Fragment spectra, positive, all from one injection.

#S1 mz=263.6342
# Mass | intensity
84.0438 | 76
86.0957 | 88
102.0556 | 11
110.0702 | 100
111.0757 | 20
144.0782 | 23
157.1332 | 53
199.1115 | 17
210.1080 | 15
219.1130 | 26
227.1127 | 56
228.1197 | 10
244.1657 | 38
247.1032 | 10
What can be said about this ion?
Unassigned. tR 42 s.

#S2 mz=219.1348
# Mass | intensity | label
86.0960 | 56 | C5H12N+
107.0490 | 9 | C7H7O+
110.0698 | 10 | 
128.1082 | 7 | 
130.0662 | 25 | 
132.0474 | 22 | 
132.1021 | 100 | C6H14NO2+ loss of C3H5NO2
157.0772 | 10 | 
158.0604 | 36 | 
166.0643 | 6 | 
173.1290 | 45 | C8H17N2O2+ loss of CH2O2
175.0866 | 89 | 
201.1234 | 15 | C9H17N2O3+ loss of H2O
219.1351 | 44 | C9H19N2O4+ precursor
What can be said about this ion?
Tentatively Serylleucine, CC(C)CC(NC(=O)C(N)CO)C(=O)O or a related isomer (C9H18N2O4, [M+H]+). Class: Carboxylic acids and derivatives. A better scan would help confirm this. Confidence 0.53. tR 32 s.
Possible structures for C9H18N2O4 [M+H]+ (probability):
Serylleucine, CC(C)CC(NC(=O)C(N)CO)C(=O)O (53%)
Ser-Ile, CCC(C)C(NC(=O)C(N)CO)C(=O)O (7%)
something else (40%)

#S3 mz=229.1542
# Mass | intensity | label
85.0391 | 4 | C3H5N2O+
86.0962 | 22 | C5H12N+
113.0328 | 4 | 
113.1068 | 6 | C6H13N2+
116.0698 | 30 | C5H10NO2+
141.1018 | 20 | C7H13N2O+ loss of C4H8O2
142.1038 | 2 | 
169.0972 | 13 | C8H13N2O2+ loss of C3H8O
183.1498 | 3 | 
211.1075 | 80 | 
212.1099 | 5 | 
229.1550 | 100 | C11H21N2O3+ precursor
Annotation?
The ion is C11H21N2O3+. Class: Carboxylic acids and derivatives. Confidence 0.98. tR 43 s.

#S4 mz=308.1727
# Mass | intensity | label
86.0989 | 3 | 
98.0592 | 6 | C5H8NO+
120.0831 | 5 | 
125.0728 | 7 | 
136.0750 | 3 | C8H10NO+
165.0546 | 2 | 
167.1185 | 14 | C9H15N2O+
177.1017 | 3 | C10H13N2O+
182.0842 | 2 | 
194.1295 | 2 | 
195.1134 | 55 | C10H15N2O2+
196.1149 | 7 | 
265.0472 | 2 | 
308.1719 | 100 | 
What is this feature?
Ion C14H22N5O3+, likely [M+H]+ of C14H21N5O3; structure open. Confidence 0.78. tR 35 s.

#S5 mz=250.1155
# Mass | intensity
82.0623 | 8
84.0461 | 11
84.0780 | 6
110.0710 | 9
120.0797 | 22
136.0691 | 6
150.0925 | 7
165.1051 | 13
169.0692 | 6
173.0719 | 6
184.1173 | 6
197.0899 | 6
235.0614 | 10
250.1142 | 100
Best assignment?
Best ion formula, uncertain: C10H17N3NaO3+. Another ion of the same compound would help confirm this. tR 43 s.

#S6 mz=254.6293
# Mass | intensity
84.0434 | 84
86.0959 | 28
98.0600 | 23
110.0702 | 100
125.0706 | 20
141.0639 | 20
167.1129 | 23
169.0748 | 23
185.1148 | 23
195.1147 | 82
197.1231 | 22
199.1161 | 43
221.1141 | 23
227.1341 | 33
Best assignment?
Not annotated. tR 41 s.

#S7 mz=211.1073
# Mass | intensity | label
84.0795 | 9 | C5H10N+
85.0410 | 10 | 
86.0952 | 18 | C5H12N+
98.0574 | 5 | 
113.0337 | 14 | C4H5N2O2+ loss of C6H10O
113.1074 | 16 | C6H13N2+ loss of C4H2O3
123.0733 | 6 | 
138.1309 | 7 | 
141.1024 | 100 | C7H13N2O+ loss of C3H2O2
142.1066 | 8 | 
154.0713 | 7 | 
169.0993 | 27 | 
184.1514 | 8 | 
211.1085 | 34 | C10H15N2O3+ precursor
What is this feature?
The ion is C10H15N2O3+. Class: Carboxylic acids and derivatives. A better scan would help confirm this. Confidence 0.95. tR 43 s.

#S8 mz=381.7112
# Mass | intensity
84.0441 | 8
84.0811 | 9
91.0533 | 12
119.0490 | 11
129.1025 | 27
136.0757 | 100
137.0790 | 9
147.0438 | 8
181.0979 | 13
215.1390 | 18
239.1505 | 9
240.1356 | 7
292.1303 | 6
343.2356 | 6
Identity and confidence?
Small ions: 129.1025 C6H13N2O+, 84.0811 C5H10N+, 84.0441 C4H6NO+. tR 38 s.

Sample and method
Organism listed for the study: Homo sapiens
Instrument: maXis
Study design: Culture supernatant extracts of human microbiome project bacterial isolates were profiled by LC-MS. Isolates were grown aerobically or anaerobically in different media (BHI, RCM, TSB), with blanks and QC included.
Run details: strain: Streptococcus sanguinis VMC66; extract: SPE, 100% methanol elution; material: culture supernatant; medium: tryptic soy broth; setting: aerobic; method: C18 reverse phase, positive ESI, maXis Impact HD
Study: HMP cultures full set
